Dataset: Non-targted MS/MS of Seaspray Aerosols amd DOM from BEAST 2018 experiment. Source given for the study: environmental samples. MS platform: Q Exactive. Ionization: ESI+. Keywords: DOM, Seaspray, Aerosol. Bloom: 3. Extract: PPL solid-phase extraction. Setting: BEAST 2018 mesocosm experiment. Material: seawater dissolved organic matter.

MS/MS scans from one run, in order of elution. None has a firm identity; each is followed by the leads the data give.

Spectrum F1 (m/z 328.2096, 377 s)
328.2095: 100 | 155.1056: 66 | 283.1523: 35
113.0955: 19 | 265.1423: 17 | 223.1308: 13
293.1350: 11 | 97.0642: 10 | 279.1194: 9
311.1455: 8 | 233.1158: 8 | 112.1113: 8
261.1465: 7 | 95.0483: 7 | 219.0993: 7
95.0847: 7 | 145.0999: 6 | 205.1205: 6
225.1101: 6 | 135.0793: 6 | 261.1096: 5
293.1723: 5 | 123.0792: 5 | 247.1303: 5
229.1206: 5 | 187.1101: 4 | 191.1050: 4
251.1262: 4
C17H30NO5+; most likely C17H26O5 as [M+NH4]+. No structure assigned.
Peak formulas, by exact mass: 95.0483 C6H7O+; 95.0847 C7H11+; 97.0642 C6H9O+; 113.0955 C7H13O+; 123.0792 C8H11O+; 135.0793 C9H11O+; 145.0999 C11H13+; 155.1056 C9H15O2+; 223.1308 C13H19O3+; 225.1101 C12H17O4+; 229.1206 C15H17O2+ loss of C2H13NO3; 233.1158 C14H17O3+ loss of C3H13NO2; 247.1303 C15H19O3+ loss of C2H11NO2; 251.1262 C14H19O4+ loss of C3H11NO; 261.1465 C16H21O3+ loss of CH9NO2; 265.1423 C15H21O4+ loss of C2H9NO; 283.1523 C15H23O5+ loss of C2H7N; 293.1723 C17H25O4+ loss of H2O + NH3; 328.2095 C17H30NO5+ precursor

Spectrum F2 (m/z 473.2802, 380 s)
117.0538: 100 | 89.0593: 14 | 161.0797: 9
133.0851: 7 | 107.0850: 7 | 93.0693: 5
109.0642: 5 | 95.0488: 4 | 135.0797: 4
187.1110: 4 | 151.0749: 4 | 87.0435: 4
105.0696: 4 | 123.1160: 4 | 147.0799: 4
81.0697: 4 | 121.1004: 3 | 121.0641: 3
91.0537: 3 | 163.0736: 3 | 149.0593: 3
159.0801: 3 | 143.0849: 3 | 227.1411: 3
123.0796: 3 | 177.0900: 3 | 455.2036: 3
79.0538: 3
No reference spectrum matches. Formula: undetermined. Low-mass fragments fit 161.0797 C7H13O4+, 133.0851 C6H13O3+, 117.0538 C5H9O3+, 107.0850 C8H11+, 89.0593 C4H9O2+.

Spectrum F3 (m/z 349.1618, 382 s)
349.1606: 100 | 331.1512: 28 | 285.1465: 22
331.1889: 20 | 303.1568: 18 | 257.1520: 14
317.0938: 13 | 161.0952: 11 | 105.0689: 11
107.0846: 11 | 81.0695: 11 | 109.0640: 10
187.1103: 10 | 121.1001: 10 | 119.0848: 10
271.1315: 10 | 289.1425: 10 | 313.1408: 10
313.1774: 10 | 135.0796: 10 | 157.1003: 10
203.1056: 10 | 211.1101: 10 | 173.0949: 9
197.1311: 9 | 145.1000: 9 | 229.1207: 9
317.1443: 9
C19H25O6+; most likely C19H24O6 as [M+H]+. No structure assigned.
Peak formulas, by exact mass: 81.0695 C6H9+; 105.0689 C8H9+; 107.0846 C8H11+; 109.0640 C7H9O+; 119.0848 C9H11+; 121.1001 C9H13+; 135.0796 C9H11O+; 145.1000 C11H13+; 157.1003 C12H13+; 161.0952 C11H13O+; 173.0949 C12H13O+; 187.1103 C13H15O+; 197.1311 C15H17+; 203.1056 C13H15O2+; 211.1101 C15H15O+; 229.1207 C15H17O2+; 257.1520 C17H21O2+ loss of C2H4O4; 271.1315 C17H19O3+ loss of C2H6O3; 285.1465 C18H21O3+ loss of CH2O2 + H2O; 289.1425 C17H21O4+ loss of C2H4O2; 303.1568 C18H23O4+ loss of CH2O2; 313.1408 C19H21O4+ loss of 2 H2O; 331.1512 C19H23O5+ loss of H2O; 349.1606 C19H25O6+ precursor

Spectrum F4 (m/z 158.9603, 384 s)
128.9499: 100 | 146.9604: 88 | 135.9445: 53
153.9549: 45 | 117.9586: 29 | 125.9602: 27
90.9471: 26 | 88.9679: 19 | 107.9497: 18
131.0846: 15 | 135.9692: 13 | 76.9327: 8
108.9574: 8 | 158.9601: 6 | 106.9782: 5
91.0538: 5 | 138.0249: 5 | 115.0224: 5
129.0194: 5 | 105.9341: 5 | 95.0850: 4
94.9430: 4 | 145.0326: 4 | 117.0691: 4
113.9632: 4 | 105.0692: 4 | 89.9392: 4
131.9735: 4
Likely inorganic or metal-containing ion.

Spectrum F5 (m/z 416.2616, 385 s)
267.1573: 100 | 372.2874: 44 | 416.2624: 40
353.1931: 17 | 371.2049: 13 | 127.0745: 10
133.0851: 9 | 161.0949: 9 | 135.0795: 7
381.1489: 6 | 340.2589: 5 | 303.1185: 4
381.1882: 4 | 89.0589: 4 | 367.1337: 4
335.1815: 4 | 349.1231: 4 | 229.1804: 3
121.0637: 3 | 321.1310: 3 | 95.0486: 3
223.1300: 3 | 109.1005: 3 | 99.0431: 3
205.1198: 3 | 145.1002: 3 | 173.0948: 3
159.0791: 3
Tentative composition C21H38NO7+. The call may need more than this one scan.
Peak formulas, by exact mass: 89.0589 C4H9O2+; 127.0745 C7H11O2+; 133.0851 C6H13O3+; 135.0795 C9H11O+; 161.0949 C11H13O+; 267.1573 C15H23O4+; 353.1931 C19H29O6+ loss of C2H9NO; 371.2049 C19H31O7+ loss of C2H7N; 416.2624 C21H38NO7+ precursor

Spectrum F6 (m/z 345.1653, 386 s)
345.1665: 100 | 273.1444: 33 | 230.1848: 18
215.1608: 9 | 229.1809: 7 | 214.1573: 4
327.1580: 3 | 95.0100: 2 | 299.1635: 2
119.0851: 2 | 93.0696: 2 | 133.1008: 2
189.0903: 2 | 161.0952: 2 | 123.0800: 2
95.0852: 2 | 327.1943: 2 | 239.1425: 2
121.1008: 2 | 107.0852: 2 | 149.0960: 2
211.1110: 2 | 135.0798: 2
Tentative composition C18H26NaO5+.

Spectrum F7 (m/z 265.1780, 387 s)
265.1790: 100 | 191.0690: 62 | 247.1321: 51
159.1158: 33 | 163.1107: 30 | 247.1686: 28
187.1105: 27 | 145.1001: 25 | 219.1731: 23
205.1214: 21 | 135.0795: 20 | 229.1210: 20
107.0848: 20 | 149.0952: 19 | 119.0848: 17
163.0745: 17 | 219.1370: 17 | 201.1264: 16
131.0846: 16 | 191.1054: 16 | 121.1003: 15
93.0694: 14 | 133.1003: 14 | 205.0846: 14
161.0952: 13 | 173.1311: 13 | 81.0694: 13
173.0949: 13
Composition C16H25O3+; not identified further. A better scan would help confirm this.
Peak formulas, by exact mass: 81.0694 C6H9+; 93.0694 C7H9+; 107.0848 C8H11+; 119.0848 C9H11+; 121.1003 C9H13+; 131.0846 C10H11+; 133.1003 C10H13+; 135.0795 C9H11O+; 145.1001 C11H13+; 149.0952 C10H13O+; 159.1158 C12H15+; 161.0952 C11H13O+; 163.0745 C10H11O2+; 163.1107 C11H15O+; 173.1311 C13H17+ loss of C3H8O3; 187.1105 C13H15O+ loss of C3H10O2; 191.1054 C12H15O2+ loss of C4H10O; 201.1264 C14H17O+ loss of C2H8O2; 205.1214 C13H17O2+ loss of C3H8O; 219.1370 C14H19O2+ loss of C2H6O; 219.1731 C15H23O+ loss of CH2O2; 247.1686 C16H23O2+ loss of H2O; 265.1790 C16H25O3+ precursor

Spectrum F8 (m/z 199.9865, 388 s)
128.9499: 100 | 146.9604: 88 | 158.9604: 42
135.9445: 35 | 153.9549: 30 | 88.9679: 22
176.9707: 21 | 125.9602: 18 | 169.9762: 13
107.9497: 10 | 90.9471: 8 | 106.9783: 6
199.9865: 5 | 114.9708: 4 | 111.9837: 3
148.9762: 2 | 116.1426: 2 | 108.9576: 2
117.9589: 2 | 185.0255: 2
Likely inorganic or metal-containing ion.
